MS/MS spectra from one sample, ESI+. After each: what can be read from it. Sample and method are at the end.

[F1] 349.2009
strong (>30%): 271.1697 [C18H23O2+ (loss of C2H6O3)] 317.1382 317.1747 [C19H25O4+ (loss of CH4O)] 331.1899 [C20H27O4+ (loss of H2O)] 349.1996 [precursor]
medium (5-30%): 81.0699 [C6H9+] 119.0856 [C9H11+] 147.0807 [C10H11O+] 171.1172 [C13H15+] 173.1326 [C13H17+] 189.0911 [C12H13O2+] 197.0963 215.1066 [C14H15O2+] 215.1432 [C15H19O+] 229.1227 [C15H17O2+] 229.1586 [C16H21O+] 243.1377 [C16H19O2+] 253.1584 [C18H21O+ (loss of C2H8O4)] 257.1173 257.1538 [C17H21O2+ (loss of C3H8O3)] 271.1329 [C17H19O3+ (loss of C3H10O2)] 275.1272 [C16H19O4+ (loss of C4H10O)] 289.1432 [C17H21O4+ (loss of C3H8O)] 289.1795 [C18H25O3+ (loss of C2H4O2)] 299.1646 [C19H23O3+ (loss of CH6O2)] 303.1595 [C18H23O4+ (loss of C2H6O)] 313.1795 [C20H25O3+ (loss of 2 H2O)] 331.1537
Annotation: Ion C20H29O5+, likely [M+H]+ of C20H28O5; structure open. Estimated probability 0.83. Retention time: 18.7 min.
Candidates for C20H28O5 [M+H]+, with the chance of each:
15% COC(=O)CC1CCC2C3CC(=O)CC3(C)CCC2C12COC(=O)C2
3% Tricholomalide A, C=C1COC2C3C(=O)CC(C(C)C)C3(C)CC3OC(=O)CC3(C)C12O
82% none of these

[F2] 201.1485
strong (>30%): 81.0699 [C6H9+] 95.0856 [C7H11+] 123.1169 [C9H15+ (loss of C2H6O3)] 137.1326 [C10H17+ (loss of CH2O2 + H2O)] 141.1275 [C9H17O+ (loss of C2H4O2)] 147.1168 [C11H15+ (loss of 3 H2O)] 169.1224 [C10H17O2+ (loss of CH4O)] 201.1486 [precursor]
medium (5-30%): 55.0546 [C4H7+] 57.0338 [C3H5O+] 57.0702 [C4H9+] 67.0544 [C5H7+] 71.0493 [C4H7O+] 73.0648 [C4H9O+] 83.0856 [C6H11+] 85.0648 [C5H9O+] 97.1012 [C7H13+] 105.0698 [C8H9+ (loss of C3H12O3)] 107.0856 [C8H11+ (loss of C3H10O3)] 121.1012 [C9H13+ (loss of C2H8O3)] 133.1012 [C10H13+ (loss of CH8O3)] 151.1118 [C10H15O+ (loss of CH6O2)] 155.1431 [C10H19O+ (loss of CH2O2)] 165.1278 [C11H17O+ (loss of 2 H2O)] 183.1382 [C11H19O2+ (loss of H2O)] 187.1329 [C10H19O3+ (loss of CH2)]
weak (<5%): 91.0542 [C7H7+] 99.0805 [C6H11O+]
Annotation: Composition C11H21O3+; not identified further. A better scan would help confirm this. Estimated probability 0.98. Retention time: 18.6 min.

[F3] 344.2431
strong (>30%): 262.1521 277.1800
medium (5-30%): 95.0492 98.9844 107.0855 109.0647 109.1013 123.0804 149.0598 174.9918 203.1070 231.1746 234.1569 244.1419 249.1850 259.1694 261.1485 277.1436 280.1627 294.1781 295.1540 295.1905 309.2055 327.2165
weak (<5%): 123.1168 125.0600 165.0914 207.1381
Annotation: Ion C18H34NO5+, likely [M+NH4]+ of C18H30O5; structure open. Some main peaks are unassigned, so the spectrum may be mixed. Retention time: 18.7 min.

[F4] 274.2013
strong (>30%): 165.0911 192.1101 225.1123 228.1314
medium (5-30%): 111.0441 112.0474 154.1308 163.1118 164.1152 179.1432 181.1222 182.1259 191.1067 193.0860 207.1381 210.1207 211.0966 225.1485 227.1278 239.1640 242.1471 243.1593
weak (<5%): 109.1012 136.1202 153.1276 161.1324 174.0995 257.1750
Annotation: Ion C14H28NO4+, likely [M+NH4]+ of C14H24O4; structure open. Some main peaks are unassigned, so the spectrum may be mixed. Retention time: 18.0 min.

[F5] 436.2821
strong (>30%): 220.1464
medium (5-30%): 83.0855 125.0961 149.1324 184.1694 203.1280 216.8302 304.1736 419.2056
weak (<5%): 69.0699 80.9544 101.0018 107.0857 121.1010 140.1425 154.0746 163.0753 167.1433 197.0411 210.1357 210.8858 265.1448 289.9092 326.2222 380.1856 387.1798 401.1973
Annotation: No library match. Candidate ion formulas, none certain: C21H43NO6P+ (68% of fragment height). By mass alone: 149.1324 C11H17+, 125.0961 C8H13O+, 83.0855 C6H11+. Retention time: 18.3 min.

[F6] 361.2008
strong (>30%): 262.1520 294.1783 329.1740 [C20H25O4+ (loss of CH4O)] 361.2000 [precursor]
medium (5-30%): 107.0855 [C8H11+] 119.0856 [C9H11+] 133.1013 [C10H13+] 145.1014 [C11H13+] 159.0804 [C11H11O+] 187.1118 [C13H15O+] 199.1116 [C14H15O+] 223.1478 [C17H19+] 227.1065 [C15H15O2+] 227.1433 [C16H19O+] 241.1223 [C16H17O2+] 255.1380 [C17H19O2+] 261.1481 [C16H21O3+] 269.1166 269.1539 [C18H21O2+ (loss of C3H8O3)] 280.1625 283.1328 [C18H19O3+ (loss of C3H10O2)] 283.1702 [C19H23O2+ (loss of C2H6O3)] 301.1432 [C18H21O4+ (loss of C3H8O)] 301.1801 [C19H25O3+ (loss of C2H4O2)] 311.1649 [C20H23O3+ (loss of CH6O2)] 329.1381 343.1531 343.1903 [C21H27O4+ (loss of H2O)]
Annotation: Composition C21H29O5+; not identified further. Estimated probability 0.99. Retention time: 18.7 min.

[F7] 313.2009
strong (>30%): 57.0702 [C4H9+] 93.0701 [C7H9+] 95.0857 [C7H11+] 107.0857 [C8H11+] 109.1012 [C8H13+] 115.0391 [C5H7O3+] 119.0854 [C9H11+] 121.1015 [C9H13+] 123.0806 [C8H11O+] 133.1017 [C10H13+] 135.1171 [C10H15+] 149.0235 [C8H5O3+] 150.0271 155.0704 [C8H11O3+] 171.1171 [C13H15+] 221.1539 [C14H21O2+ (loss of C3H8O3)] 225.1279 [C16H17O+ (loss of CH12O4)] 235.1694 [C15H23O2+ (loss of C2H6O3)] 239.1431 245.1540 [C16H21O2+ (loss of CH8O3)] 249.1491 [C15H21O3+ (loss of C2H8O2)] 253.1592 263.1639 [C16H23O3+ (loss of CH6O2)] 267.1746 281.1750 [C16H25O4+ (loss of CH4O)] 285.1844 295.1695 295.1904 [C17H27O4+ (loss of H2O)]
Annotation: Ion C17H29O5+, likely [M+H]+ of C17H28O5; structure open. Estimated probability 0.78. Retention time: 19.3 min.

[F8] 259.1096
strong (>30%): 125.0962 [C8H13O+] 199.1118 205.1225 [C13H17O2+ (loss of CH3K)] 241.0990 [C14H18KO+ (loss of H2O)] 259.1098 [precursor]
medium (5-30%): 107.0855 [C8H11+] 111.0440 [C6H7O2+] 111.0805 [C7H11O+] 121.1012 [C9H13+] 133.1011 [C10H13+] 145.1012 [C11H13+] 149.0596 [C9H9O2+] 149.0961 [C10H13O+] 157.1014 [C12H13+] 167.1067 [C10H15O2+ (loss of C4H5K)] 171.1170 [C13H15+ (loss of CH5KO2)] 185.0961 185.1326 [C14H17+ (loss of H3KO2)] 195.1380 [C12H19O2+ (loss of C2HK)] 199.0753 199.1481 213.1273 223.1325 227.1068 227.1839 231.1377 241.1208 241.1582
Annotation: Tentative composition C14H20KO2+. Another ion of the same compound would help confirm this. Estimated probability 0.57. Retention time: 18.7 min.

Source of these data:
Listed for the study as a whole: Synechococcus, environmental samples
Acquired on: Q Exactive HF
Preparation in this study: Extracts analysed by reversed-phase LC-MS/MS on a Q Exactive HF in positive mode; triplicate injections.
Method: positive mode LC-MS/MS, Q Exactive HF
Title: DOM Interlab-LCMS 2021 - Lab24
